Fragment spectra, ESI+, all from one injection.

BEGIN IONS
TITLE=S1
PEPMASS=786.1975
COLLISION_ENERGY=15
193.0491 999
769.1708 773
149.0233 406
770.1739 385
194.0524 104
771.1743 92
341.0643 69 C18H13O7+
121.0277 60 C7H5O2+
385.0918 43 C20H17O8+
150.0267 38
385.0833 21
END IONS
Tentative composition C40H36NO16+. Retention 59 s.

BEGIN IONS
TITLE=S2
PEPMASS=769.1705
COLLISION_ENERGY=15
193.0493 999
149.0237 543
769.1705 335 C40H33O16+ precursor
194.0515 95
341.0631 74
385.0918 68 C20H17O8+
150.0278 36
121.0311 33
121.0275 31
END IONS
Tentatively O=C1OCCOC(=O)c2ccc(cc2)C(=O)OCCOC(=O)c2ccc(cc2)C(=O)OCCOC(=O)c2ccc(cc2)C(=O)OCCOC(=O)c2ccc1cc2 (C40H32O16, [M+H]+). Retention 64 s.
Ranked candidates for C40H32O16 [M+H]+: O=C1OCCOC(=O)c2ccc(cc2)C(=O)OCCOC(=O)c2ccc(cc2)C(=O)OCCOC(=O)c2ccc(cc2)C(=O)OCCOC(=O)c2ccc1cc2 54% | other 46%

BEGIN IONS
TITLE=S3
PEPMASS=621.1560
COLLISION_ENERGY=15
149.0233 999
621.1568 852 C32H29O13+ precursor
193.0493 644
577.1320 425 C30H25O12+ (C2H4O lost)
121.0288 173 C7H5O2+
341.0634 137
578.1362 137
237.0763 93 C12H13O5+
150.0260 80
194.0523 68
385.0848 64
385.0960 40
429.1096 39
219.0641 37
386.0966 36
533.1102 32
237.0705 31
325.0640 30
147.0457 29
139.0394 28
177.0537 26
429.1213 24
430.1193 23
313.0671 20
END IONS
Tentatively O=C1OCCOCCOC(=O)c2ccc(cc2)C(=O)OCCOC(=O)c2ccc(cc2)C(=O)OCCOC(=O)c2ccc1cc2 (C32H28O13, [M+H]+). Retention 64 s.
Ranked candidates for C32H28O13 [M+H]+: O=C1OCCOCCOC(=O)c2ccc(cc2)C(=O)OCCOC(=O)c2ccc(cc2)C(=O)OCCOC(=O)c2ccc1cc2 57% | other 43%

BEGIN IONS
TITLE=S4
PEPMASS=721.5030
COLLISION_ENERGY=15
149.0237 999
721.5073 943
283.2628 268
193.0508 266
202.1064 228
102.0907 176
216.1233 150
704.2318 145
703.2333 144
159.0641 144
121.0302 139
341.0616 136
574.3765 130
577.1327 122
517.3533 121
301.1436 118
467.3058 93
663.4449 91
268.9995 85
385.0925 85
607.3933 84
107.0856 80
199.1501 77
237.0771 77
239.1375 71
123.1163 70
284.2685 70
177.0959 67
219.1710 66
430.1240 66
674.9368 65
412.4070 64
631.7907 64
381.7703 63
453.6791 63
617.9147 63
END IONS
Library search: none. Formula: undetermined. Small ions: 123.1163 C9H15+, 107.0856 C8H11+. Retention 75 s.

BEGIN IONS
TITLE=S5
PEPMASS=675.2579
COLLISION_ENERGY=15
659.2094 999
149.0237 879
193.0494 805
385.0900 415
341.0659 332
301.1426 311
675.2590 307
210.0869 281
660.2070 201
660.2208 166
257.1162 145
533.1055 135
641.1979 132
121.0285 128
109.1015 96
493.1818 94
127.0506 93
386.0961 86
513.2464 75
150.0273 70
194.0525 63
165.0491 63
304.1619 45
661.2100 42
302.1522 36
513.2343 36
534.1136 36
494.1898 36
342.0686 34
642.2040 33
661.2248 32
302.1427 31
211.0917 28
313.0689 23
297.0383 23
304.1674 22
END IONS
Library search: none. Formula: undetermined. Small ions: 127.0506 C5H7N2O2+, 109.1015 C8H13+. Retention 77 s.

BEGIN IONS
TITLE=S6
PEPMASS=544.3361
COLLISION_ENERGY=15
184.0728 999 C5H15NO4P+
104.1072 208 C5H14NO+
125.0005 158 C2H6O4P+
544.3318 149
487.2774 74
185.0760 68
526.3240 64
485.2571 49
485.2667 32
166.0609 21
488.2827 20
END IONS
Ion C28H51NO7P+, likely [M+H]+ of C28H50NO7P; structure open. This scan alone may not settle the call. Retention 118 s.

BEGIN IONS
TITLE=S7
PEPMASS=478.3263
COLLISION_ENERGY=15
126.0221 999
337.2503 440 C17H38O4P+
159.1169 396 C12H15+
145.1012 362 C11H13+
355.2628 344
478.3260 320 C24H49NO6P+ precursor
157.1011 280 C12H13+
462.2638 276
161.1318 264 C12H17+
213.1626 264
199.1476 241 C15H19+
108.0115 240
319.2403 239 C17H36O3P+
147.1160 229 C11H15+
105.0699 226 C8H9+
133.1012 226 C10H13+
173.1312 223
143.0862 219 C11H11+
209.1306 182 C9H22O3P+
119.0856 178 C9H11+
338.2514 164
185.1325 164 C14H17+
175.1106 162
335.2337 138 C17H36O4P+
175.1477 131 C13H19+
177.1279 131 C12H17O+
171.1173 125 C13H15+
339.2898 117 C21H39O3+
149.1322 113 C11H17+
208.0641 110
197.1315 98
183.1165 96 C14H15+
241.1586 95 C17H21O+
225.1629 94 C17H21+
163.1129 91
107.0846 90 C8H11+
END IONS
Likely the lipid LPC 16:0 (C24H50NO7P, [M+H-H2O]+). This ion alone may not settle the call. Retention 119 s.

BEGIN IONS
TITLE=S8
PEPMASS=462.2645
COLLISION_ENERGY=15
126.0224 999 C2H8NO3S+
462.2659 783 C26H40NO4S+ precursor
337.2509 750
159.1167 633 C12H15+
199.1467 503
119.0864 454 C9H11+
213.1631 419 C16H21+
145.1017 394 C11H13+
105.0696 390 C8H9+
185.1330 387 C14H17+
157.1005 387 C12H13+
173.1330 362 C13H17+
319.2377 342
161.1338 334
209.1322 315 C16H17+
147.1163 297 C11H15+
197.1304 294
171.1166 287 C13H15+
133.1015 276 C10H13+
108.0123 249 C2H6NO2S+
208.0630 248 C7H14NO4S+
223.1470 224
175.1494 211
143.0867 195
131.0832 194
225.1637 193 C17H21+
131.0871 182
117.0699 181 C9H9+
177.1273 180 C12H17O+
107.0854 161 C8H11+
163.1141 156
189.1268 156 C13H17O+
320.2421 145
135.1176 134 C10H15+
338.2569 127
183.1191 127
END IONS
Tentative composition C26H40NO4S+. Retention 124 s.

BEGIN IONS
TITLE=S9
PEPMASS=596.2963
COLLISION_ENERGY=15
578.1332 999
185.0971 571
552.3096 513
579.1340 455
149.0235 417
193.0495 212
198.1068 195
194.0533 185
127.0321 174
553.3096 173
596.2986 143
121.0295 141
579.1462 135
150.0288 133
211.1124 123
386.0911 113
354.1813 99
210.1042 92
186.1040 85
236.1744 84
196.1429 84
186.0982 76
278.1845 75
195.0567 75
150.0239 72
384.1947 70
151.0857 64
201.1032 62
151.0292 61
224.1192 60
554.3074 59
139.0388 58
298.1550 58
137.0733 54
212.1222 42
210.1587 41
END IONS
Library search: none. Formula: undetermined. Mass differences fit CO2 to 552.3096. Small ions: 139.0388 C7H7O3+. Retention 128 s.

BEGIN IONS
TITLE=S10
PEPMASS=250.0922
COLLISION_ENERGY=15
136.0619 999 C5H6N5+
119.0353 171 C5H3N4+
137.0638 47
148.0635 25
END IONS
Ion formula C10H12N5O3+; adduct and structure open. This scan alone may not settle the call. Retention 145 s.
Ranked candidates: Adenosine, Nc1ncnc2c1ncn2C1OC(CO)C(O)C1O as [M+H-H2O]+ 30% | Nc1ncnc2c1ncn2C1OC(CO)=CC1O as [M+H]+ 6% | 5-(6-aminopurin-9-yl)-3-hydroxyoxolane-2-carbaldehyde, Nc1ncnc2c1ncn2C1CC(O)C(C=O)O1 as [M+H]+ 4% | other 60%

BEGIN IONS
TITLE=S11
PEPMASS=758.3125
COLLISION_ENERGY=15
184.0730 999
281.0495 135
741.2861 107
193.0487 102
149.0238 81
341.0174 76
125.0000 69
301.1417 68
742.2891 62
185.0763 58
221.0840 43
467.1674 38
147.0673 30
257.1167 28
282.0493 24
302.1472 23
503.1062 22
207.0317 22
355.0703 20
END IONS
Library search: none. Formula: undetermined. The spectrum may be mixed. Retention 199 s.

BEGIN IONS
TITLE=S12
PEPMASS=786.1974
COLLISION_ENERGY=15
193.0493 999
769.1708 764
149.0233 393
770.1752 360
194.0522 117
771.1776 89
385.0905 67 C20H17O8+
341.0635 62
184.0749 42 C12H10NO+
184.0707 36
150.0256 35
121.0278 34
771.1609 21
END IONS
Tentatively O=C1OCCOC(=O)c2ccc(cc2)C(=O)OCCOC(=O)c2ccc(cc2)C(=O)OCCOC(=O)c2ccc(cc2)C(=O)OCCOC(=O)c2ccc1cc2 (C40H32O16, [M+NH4]+). Retention 226 s.
Ranked candidates for C40H32O16 [M+NH4]+: O=C1OCCOC(=O)c2ccc(cc2)C(=O)OCCOC(=O)c2ccc(cc2)C(=O)OCCOC(=O)c2ccc(cc2)C(=O)OCCOC(=O)c2ccc1cc2 53% | other 47%

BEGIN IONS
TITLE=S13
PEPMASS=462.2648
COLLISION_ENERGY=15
337.2512 999
462.2651 982 C26H40NO4S+ precursor
126.0222 898 C2H8NO3S+
319.2405 802
209.1323 771 C16H17+
157.1012 492 C12H13+
199.1479 482 C15H19+
227.1430 407 C16H19O+
145.1010 374 C11H13+
159.1168 371 C12H15+
183.1165 363 C14H15+
213.1636 342 C16H21+
185.1323 336 C14H17+
171.1175 278 C13H15+
208.0638 277 C7H14NO4S+
143.0859 266 C11H11+
105.0696 250 C8H9+
119.0858 235 C9H11+
225.1641 235 C17H21+
338.2544 224
227.1779 222
133.1017 215 C10H13+
131.0854 213 C10H11+
211.1478 210 C16H19+
295.2399 208
169.1012 205 C13H13+
320.2449 164
155.0854 163 C12H11+
108.0121 141 C2H6NO2S+
210.1352 135
223.1472 130 C17H19+
241.1951 129 C18H25+
129.0698 124 C10H9+
187.1468 122
107.0862 119 C8H11+
195.1159 117 C15H15+
END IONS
Tentative composition C26H40NO4S+. Retention 271 s.

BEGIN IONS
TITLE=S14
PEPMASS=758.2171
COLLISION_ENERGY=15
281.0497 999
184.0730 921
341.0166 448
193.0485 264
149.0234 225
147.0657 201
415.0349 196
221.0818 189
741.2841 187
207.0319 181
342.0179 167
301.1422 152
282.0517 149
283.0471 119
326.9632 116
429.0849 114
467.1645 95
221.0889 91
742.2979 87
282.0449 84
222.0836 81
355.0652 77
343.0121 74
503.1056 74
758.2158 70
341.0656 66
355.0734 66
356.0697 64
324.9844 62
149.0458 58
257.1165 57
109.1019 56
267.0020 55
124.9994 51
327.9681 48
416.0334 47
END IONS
Reads as siloxane background ion. This scan alone may not settle the call. The spectrum may be mixed. Retention 310 s.

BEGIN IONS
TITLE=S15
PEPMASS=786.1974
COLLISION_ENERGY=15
193.0494 999
769.1708 800
149.0233 451
770.1731 381
194.0526 96
771.1750 82
341.0637 82
385.0895 65
121.0287 64 C7H5O2+
184.0729 55
150.0263 36
771.1908 24
237.0768 22
772.1794 22
END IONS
Tentative composition C40H36NO16+. Retention 317 s.

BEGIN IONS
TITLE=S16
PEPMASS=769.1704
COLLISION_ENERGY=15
193.0491 999
149.0232 521
769.1693 416 C40H33O16+ precursor
194.0525 127
341.0615 85
121.0282 84 C7H5O2+
150.0269 53
385.0915 51 C20H17O8+
385.0832 23
END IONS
Tentatively O=C1OCCOC(=O)c2ccc(cc2)C(=O)OCCOC(=O)c2ccc(cc2)C(=O)OCCOC(=O)c2ccc(cc2)C(=O)OCCOC(=O)c2ccc1cc2 (C40H32O16, [M+H]+). Retention 323 s.
Ranked candidates for C40H32O16 [M+H]+: O=C1OCCOC(=O)c2ccc(cc2)C(=O)OCCOC(=O)c2ccc(cc2)C(=O)OCCOC(=O)c2ccc(cc2)C(=O)OCCOC(=O)c2ccc1cc2 54% | other 46%

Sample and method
Instrument: Waters SYNAPT G2-S
